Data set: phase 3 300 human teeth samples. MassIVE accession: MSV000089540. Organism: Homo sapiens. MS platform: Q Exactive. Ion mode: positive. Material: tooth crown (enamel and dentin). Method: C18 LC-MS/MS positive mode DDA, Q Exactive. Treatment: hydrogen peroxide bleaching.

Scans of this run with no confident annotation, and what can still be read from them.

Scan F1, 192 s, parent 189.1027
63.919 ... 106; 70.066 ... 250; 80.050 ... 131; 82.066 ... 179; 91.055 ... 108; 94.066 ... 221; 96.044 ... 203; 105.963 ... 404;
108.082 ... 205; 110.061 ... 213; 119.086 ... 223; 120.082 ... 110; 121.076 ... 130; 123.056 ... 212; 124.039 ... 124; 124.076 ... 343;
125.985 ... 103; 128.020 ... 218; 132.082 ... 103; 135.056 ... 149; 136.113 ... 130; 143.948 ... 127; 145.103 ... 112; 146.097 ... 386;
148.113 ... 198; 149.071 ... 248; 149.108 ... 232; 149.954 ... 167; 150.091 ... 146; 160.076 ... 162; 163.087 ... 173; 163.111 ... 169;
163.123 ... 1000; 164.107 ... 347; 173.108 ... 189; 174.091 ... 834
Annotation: The ion is C11H13N2O+. This scan alone may not settle the call.

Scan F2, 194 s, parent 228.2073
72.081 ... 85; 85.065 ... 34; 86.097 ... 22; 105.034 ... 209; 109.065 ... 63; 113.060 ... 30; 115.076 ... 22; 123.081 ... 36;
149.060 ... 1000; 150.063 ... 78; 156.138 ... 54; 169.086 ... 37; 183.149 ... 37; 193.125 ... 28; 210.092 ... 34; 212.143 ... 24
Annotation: Tentative composition C12H26N3O+. This scan alone may not settle the call. Some main peaks are unassigned, so the spectrum may be mixed.

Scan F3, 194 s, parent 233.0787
59.050 ... 79 "C3H7O+"; 69.070 ... 96 "C5H9+"; 79.054 ... 54 "C6H7+"; 95.086 ... 164 "C7H11+"; 97.065 ... 1000 "C6H9O+"; 98.068 ... 61; 99.044 ... 478 "C5H7O2+"; 101.060 ... 121 "C5H9O2+";
105.070 ... 125 "C8H9+"; 109.027 ... 52 "C4H6NaO2+"; 109.101 ... 90 "C8H13+"; 120.081 ... 69; 123.081 ... 180 "C8H11O+"; 137.096 ... 93 "C9H13O+ (loss of C2HNaO3)"; 233.079 ... 376 "C11H14NaO4+ precursor"
Annotation: Tentatively 2-(2-Hydroxyethoxy)ethyl benzoate, O=C(OCCOCCO)c1ccccc1 (C11H14O4, [M+Na]+). Likely class: Benzene and substituted derivatives. This ion alone may not settle the call.

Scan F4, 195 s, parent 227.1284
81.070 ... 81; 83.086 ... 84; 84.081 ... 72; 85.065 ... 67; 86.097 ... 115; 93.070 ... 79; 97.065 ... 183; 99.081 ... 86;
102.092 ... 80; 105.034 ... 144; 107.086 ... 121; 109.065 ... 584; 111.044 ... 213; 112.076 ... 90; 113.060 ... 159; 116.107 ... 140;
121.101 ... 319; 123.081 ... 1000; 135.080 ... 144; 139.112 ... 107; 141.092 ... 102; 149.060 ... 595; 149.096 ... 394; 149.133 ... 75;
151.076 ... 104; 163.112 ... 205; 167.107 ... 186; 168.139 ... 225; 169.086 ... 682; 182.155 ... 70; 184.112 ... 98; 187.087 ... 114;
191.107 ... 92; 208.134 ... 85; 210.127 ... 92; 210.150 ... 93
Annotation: Neutral losses: C2H4O2 to 167.107, CH2O2 + H2O to 163.112. By mass alone: 169.086 C9H13O3+, 167.107 C10H15O2+, 163.112 C11H15O+, 149.133 C11H17+, 149.096 C10H13O+, 139.112 C9H15O+, 135.080 C9H11O+, 123.081 C8H11O+, 121.101 C9H13+, 116.107 C6H14NO+, 113.060 C6H9O2+, 111.044 C6H7O2+, 109.065 C7H9O+, 107.086 C8H11+, 102.092 C5H12NO+, 99.081 C6H11O+, 97.065 C6H9O+, 93.070 C7H9+, 86.097 C5H12N+, 85.065 C5H9O+, 84.081 C5H10N+, 83.086 C6H11+, 81.070 C6H9+.

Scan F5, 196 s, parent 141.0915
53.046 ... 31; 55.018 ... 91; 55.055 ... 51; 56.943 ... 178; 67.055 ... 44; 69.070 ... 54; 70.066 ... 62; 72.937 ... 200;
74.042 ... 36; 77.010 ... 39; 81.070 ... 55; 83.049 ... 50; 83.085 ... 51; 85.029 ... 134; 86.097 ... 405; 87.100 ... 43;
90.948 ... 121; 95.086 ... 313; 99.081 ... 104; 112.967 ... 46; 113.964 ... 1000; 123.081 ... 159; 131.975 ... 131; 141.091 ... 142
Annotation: Neutral losses: H2O to 123.081, C2H2O to 99.081, CH2O2 to 95.086, C4H8 to 85.029. By mass alone: 123.081 C8H11O+, 99.081 C6H11O+, 95.086 C7H11+, 85.029 C4H5O2+, 83.085 C6H11+, 81.070 C6H9+, 70.066 C4H8N+, 69.070 C5H9+, 55.055 C4H7+, 55.018 C3H3O+.

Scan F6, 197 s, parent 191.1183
70.065 ... 333 "C4H8N+"; 72.081 ... 346 "C4H10N+"; 82.065 ... 348 "C5H8N+"; 94.065 ... 1000 "C6H8N+ (loss of C5H7NO)"; 96.081 ... 257 "C6H10N+ (loss of C5H5NO)"; 98.061 ... 222 "C5H8NO+ (loss of C6H7N)"; 98.097 ... 323 "C6H12N+ (loss of C5H3NO)"; 105.070 ... 421 "C8H9+ (loss of C3H6N2O)";
107.960 ... 410; 107.967 ... 516; 109.065 ... 235 "C7H9O+ (loss of C4H6N2)"; 109.077 ... 442 "C6H9N2+ (loss of C5H6O)"; 109.102 ... 247 "C8H13+ (loss of C3H2N2O)"; 110.061 ... 255 "C6H8NO+ (loss of C5H7N)"; 120.081 ... 389 "C8H10N+ (loss of C3H5NO)"; 122.097 ... 276 "C8H12N+ (loss of C3H3NO)";
123.092 ... 230 "C7H11N2+ (loss of C4H4O)"; 125.071 ... 220 "C6H9N2O+ (loss of C5H6)"; 126.092 ... 681 "C7H12NO+ (loss of C4H3N)"; 134.097 ... 555 "C9H12N+ (loss of C2H3NO)"; 135.044 ... 559; 135.081 ... 449 "C9H11O+ (loss of C2H4N2)"; 147.117 ... 318; 148.075 ... 329 "C9H10NO+ (loss of C2H5N)";
148.112 ... 906 "C10H14N+ (loss of HNCO)"; 150.091 ... 280 "C9H12NO+ (loss of C2H3N)"; 151.087 ... 341 "C8H11N2O+ (loss of C3H4)"; 151.112 ... 638 "C10H15O+ (loss of CN2)"; 151.123 ... 276; 151.950 ... 257; 152.095 ... 301 "C8H12N2O+•"; 160.076 ... 286 "C10H10NO+ (loss of CH5N)";
161.079 ... 225; 162.092 ... 461 "C10H12NO+ (loss of CH3N)"; 165.139 ... 256; 176.108 ... 897
Annotation: Tentative composition C11H15N2O+.
Ranked candidates for C11H14N2O [M+H]+: Cytisine, O=c1cccc2n1CC1CNCC2C1 0.24; something else 0.76

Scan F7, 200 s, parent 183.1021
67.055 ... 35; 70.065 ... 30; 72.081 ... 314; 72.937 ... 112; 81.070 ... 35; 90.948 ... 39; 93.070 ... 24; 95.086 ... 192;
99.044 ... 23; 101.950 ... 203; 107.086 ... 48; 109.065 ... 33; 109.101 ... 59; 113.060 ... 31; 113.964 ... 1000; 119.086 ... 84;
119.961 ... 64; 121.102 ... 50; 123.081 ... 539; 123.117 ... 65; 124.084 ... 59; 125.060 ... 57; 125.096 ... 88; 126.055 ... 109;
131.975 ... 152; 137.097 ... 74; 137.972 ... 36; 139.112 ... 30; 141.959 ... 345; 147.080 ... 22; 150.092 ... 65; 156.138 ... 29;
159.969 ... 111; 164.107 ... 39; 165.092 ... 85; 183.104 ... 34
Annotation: Likely formula C10H14O3 ([M+H]+, ion C10H15O3+). Some main peaks are unassigned, so the spectrum may be mixed.

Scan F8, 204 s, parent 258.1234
70.066 ... 60 "C4H8N+"; 72.081 ... 62 "C4H10N+"; 84.081 ... 36; 91.055 ... 30; 95.086 ... 29; 97.065 ... 53 "C6H9O+"; 99.045 ... 30; 108.081 ... 30;
109.101 ... 43 "C8H13+"; 111.081 ... 58 "C7H11O+"; 112.082 ... 30; 113.060 ... 102 "C6H9O2+"; 123.081 ... 108 "C8H11O+"; 128.981 ... 34; 131.050 ... 63 "C9H7O+"; 160.077 ... 30;
163.112 ... 31; 165.090 ... 43; 165.102 ... 41 "C9H13N2O+ (loss of C5H3NO)"; 175.112 ... 28; 177.127 ... 51; 187.087 ... 1000 "C11H11N2O+ (loss of C3H5NO)"; 188.090 ... 43; 195.139 ... 49;
212.106 ... 28; 213.102 ... 186 "C13H13N2O+ (loss of CH3NO)"; 240.105 ... 25; 241.097 ... 39; 241.136 ... 29; 258.125 ... 662 "C14H16N3O2+ precursor"
Annotation: Tentative composition C14H16N3O2+. This scan alone may not settle the call.

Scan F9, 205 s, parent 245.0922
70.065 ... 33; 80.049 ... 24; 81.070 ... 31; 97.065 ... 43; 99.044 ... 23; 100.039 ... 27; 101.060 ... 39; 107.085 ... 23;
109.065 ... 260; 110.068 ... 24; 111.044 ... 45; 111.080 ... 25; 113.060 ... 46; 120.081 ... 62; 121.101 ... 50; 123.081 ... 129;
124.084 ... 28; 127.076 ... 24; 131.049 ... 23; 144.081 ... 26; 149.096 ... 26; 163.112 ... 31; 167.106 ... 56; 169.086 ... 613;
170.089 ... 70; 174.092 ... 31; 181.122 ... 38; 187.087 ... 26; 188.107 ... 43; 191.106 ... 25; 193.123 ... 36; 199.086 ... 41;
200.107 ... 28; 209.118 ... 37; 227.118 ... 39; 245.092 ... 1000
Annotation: The ion is C13H13N2O3+.

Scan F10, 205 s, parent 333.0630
68.059 ... 44; 69.070 ... 55 "C5H9+"; 70.065 ... 108 "C4H8N+"; 74.096 ... 47; 85.065 ... 55 "C5H9O+"; 90.091 ... 51; 93.070 ... 60 "C7H9+"; 97.065 ... 174 "C6H9O+";
99.044 ... 81 "C5H7O2+"; 101.060 ... 66 "C5H9O2+"; 105.071 ... 61 "C8H9+"; 109.065 ... 89 "C7H9O+"; 111.081 ... 78 "C7H11O+"; 113.060 ... 155 "C6H9O2+"; 115.076 ... 132 "C6H11O2+"; 123.081 ... 80 "C8H11O+";
139.076 ... 76 "C8H11O2+"; 149.061 ... 349 "C9H9O2+"; 150.064 ... 202 "C5H9N3NaO+"; 153.092 ... 83 "C9H13O2+"; 169.087 ... 96 "C9H13O3+"; 236.949 ... 51; 269.036 ... 54; 274.194 ... 61;
333.063 ... 1000 "C12H14N4NaO4S+ precursor"
Annotation: [M+Na]+ of C12H14N4O4S, probably Sulfadimethoxine, COc1cc(NS(=O)(=O)c2ccc(N)cc2)nc(OC)n1. This ion alone may not settle the call.

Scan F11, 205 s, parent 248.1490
55.055 ... 167 "C4H7+"; 57.034 ... 283 "C3H5O+"; 59.050 ... 264 "C3H7O+"; 70.066 ... 323 "C4H8N+"; 71.049 ... 683 "C4H7O+"; 81.070 ... 155 "C6H9+"; 94.065 ... 150 "C6H8N+"; 95.086 ... 145 "C7H11+";
97.065 ... 349 "C6H9O+"; 99.044 ... 469 "C5H7O2+"; 99.081 ... 199 "C6H11O+"; 101.060 ... 404 "C5H9O2+"; 105.070 ... 148 "C8H9+"; 107.086 ... 185 "C8H11+"; 108.045 ... 384 "C6H6NO+"; 109.065 ... 208 "C7H9O+";
111.081 ... 356 "C7H11O+"; 113.060 ... 623 "C6H9O2+"; 115.076 ... 141 "C6H11O2+"; 120.081 ... 1000 "C8H10N+"; 123.081 ... 302 "C8H11O+"; 123.117 ... 203 "C9H15+"; 124.087 ... 615; 125.097 ... 185 "C8H13O+";
131.050 ... 643 "C9H7O+"; 131.071 ... 183 "C6H11O3+"; 137.097 ... 175 "C9H13O+"; 171.065 ... 158 "C8H11O4+ (loss of C3H11NO)"; 188.107 ... 192; 202.124 ... 337; 203.119 ... 316; 216.101 ... 187;
230.082 ... 161; 230.118 ... 395; 230.155 ... 182; 231.113 ... 197
Annotation: Tentative composition C11H22NO5+. This scan alone may not settle the call.

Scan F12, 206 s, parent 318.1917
55.055 ... 72 "C4H7+"; 57.034 ... 54 "C3H5O+"; 59.050 ... 152 "C3H7O+"; 69.070 ... 51 "C5H9+"; 70.065 ... 75; 73.065 ... 39; 83.049 ... 46 "C5H7O+"; 85.065 ... 40 "C5H9O+";
95.086 ... 191 "C7H11+"; 97.065 ... 1000 "C6H9O+"; 98.068 ... 118; 99.044 ... 944 "C5H7O2+"; 99.081 ... 203 "C6H11O+"; 100.048 ... 83; 101.060 ... 594 "C5H9O2+"; 102.063 ... 37;
109.065 ... 108 "C7H9O+"; 109.101 ... 85 "C8H13+"; 111.044 ... 61 "C6H7O2+"; 111.081 ... 34; 113.060 ... 105 "C6H9O2+"; 113.096 ... 79 "C7H13O+"; 115.076 ... 496 "C6H11O2+"; 116.079 ... 71;
119.086 ... 41 "C9H11+"; 120.081 ... 42; 121.101 ... 34; 123.081 ... 223 "C8H11O+"; 125.060 ... 117 "C7H9O2+"; 127.076 ... 64 "C7H11O2+"; 137.097 ... 122 "C9H13O+"; 147.080 ... 57 "C10H11O+";
157.086 ... 124 "C8H13O3+"; 165.091 ... 52 "C10H13O2+"; 169.087 ... 56 "C9H13O3+"; 179.107 ... 41
Annotation: Likely formula C15H24O6 ([M+NH4]+, ion C15H28NO6+).
Ranked candidates for C15H24O6 [M+NH4]+: CC=COC1C(C2COC(C)(C)O2)OC2OC(C)(C)OC21 0.11; something else 0.89

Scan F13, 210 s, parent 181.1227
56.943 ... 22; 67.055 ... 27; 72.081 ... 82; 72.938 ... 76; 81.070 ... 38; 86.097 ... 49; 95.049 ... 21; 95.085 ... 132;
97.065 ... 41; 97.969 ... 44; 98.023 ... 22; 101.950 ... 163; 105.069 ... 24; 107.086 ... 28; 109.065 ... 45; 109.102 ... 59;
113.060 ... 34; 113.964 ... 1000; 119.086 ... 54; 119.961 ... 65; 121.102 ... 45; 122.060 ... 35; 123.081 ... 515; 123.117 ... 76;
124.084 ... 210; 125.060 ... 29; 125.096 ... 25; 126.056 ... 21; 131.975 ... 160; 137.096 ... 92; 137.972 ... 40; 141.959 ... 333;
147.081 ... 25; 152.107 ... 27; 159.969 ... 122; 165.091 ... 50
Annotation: The ion is C11H17O2+. This scan alone may not settle the call. Some main peaks are unassigned, so the spectrum may be mixed.

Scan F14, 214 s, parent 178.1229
67.939 ... 14; 91.055 ... 16 "C7H7+ (loss of C4H9NO)"; 94.065 ... 18 "C6H8N+ (loss of C5H8O)"; 94.991 ... 14; 96.045 ... 15 "C5H6NO+ (loss of C6H10)"; 101.095 ... 105; 105.070 ... 16 "C8H9+ (loss of C3H7NO)"; 110.061 ... 16 "C6H8NO+ (loss of C5H8)";
114.871 ... 17; 118.027 ... 14; 119.086 ... 29 "C9H11+ (loss of C2H5NO)"; 121.102 ... 20 "C9H13+ (loss of C2H3NO)"; 122.061 ... 34 "C7H8NO+ (loss of C4H8)"; 124.163 ... 14; 125.108 ... 45; 133.101 ... 36 "C10H13+ (loss of CH3NO)";
135.117 ... 25 "C10H15+ (loss of HNCO)"; 136.076 ... 34 "C8H10NO+ (loss of C3H6)"; 136.112 ... 34 "C9H14N+ (loss of C2H2O)"; 137.097 ... 45 "C9H13O+ (loss of C2H3N)"; 150.092 ... 35 "C9H12NO+ (loss of C2H4)"; 153.022 ... 32; 159.117 ... 18; 160.075 ... 15;
161.096 ... 35 "C11H13O+ (loss of NH3)"; 167.130 ... 17; 170.048 ... 26; 172.045 ... 28; 178.123 ... 1000 "C11H16NO+ precursor"
Annotation: Tentative composition C11H16NO+.

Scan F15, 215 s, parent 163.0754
57.070 ... 26; 60.965 ... 29; 89.060 ... 42; 105.034 ... 1000 "C7H5O+ (loss of C3H6O)"; 106.037 ... 36; 116.071 ... 104; 116.092 ... 30; 120.081 ... 37;
121.102 ... 28; 134.097 ... 66; 138.905 ... 30; 145.102 ... 45; 150.026 ... 31; 163.076 ... 347 "C10H11O2+ precursor"
Annotation: Likely formula C10H10O2 ([M+H]+, ion C10H11O2+). This scan alone may not settle the call.
Ranked candidates for C10H10O2 [M+H]+: Allyl benzoate, C=CCOC(=O)c1ccccc1 0.23; Benzoylacetone, CC(=O)CC(=O)c1ccccc1 0.08; 1-(7-methoxycyclohepta-1,3,4,6-tetraen-1-yl)ethanone, COC1=CC=C=CC=C1C(C)=O 0.07; something else 0.62

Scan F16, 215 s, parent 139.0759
56.965 ... 20; 63.959 ... 14; 69.070 ... 18 "C5H9+ (loss of C3H2O2)"; 69.939 ... 16; 70.066 ... 15; 80.112 ... 14; 81.034 ... 23 "C5H5O+ (loss of C3H6O)"; 82.065 ... 94;
93.070 ... 64 "C7H9+ (loss of CH2O2)"; 95.086 ... 45 "C7H11+ (loss of CO2)"; 96.080 ... 16; 97.065 ... 172 "C6H9O+ (loss of C2H2O)"; 110.097 ... 98; 111.081 ... 44 "C7H11O+ (loss of CO)"; 111.092 ... 16; 111.969 ... 19;
113.964 ... 22; 116.972 ... 17; 121.101 ... 102; 139.076 ... 1000 "C8H11O2+ precursor"
Annotation: Likely formula C8H10O2 ([M+H]+, ion C8H11O2+).
Ranked candidates for C8H10O2 [M+H]+: 3-Acetyl-2,5-dimethylfuran, CC(=O)c1cc(C)oc1C 0.07; Anisyl alcohol, COc1ccc(CO)cc1 0.05; Creosol, COc1cc(C)ccc1O 0.03; something else 0.85
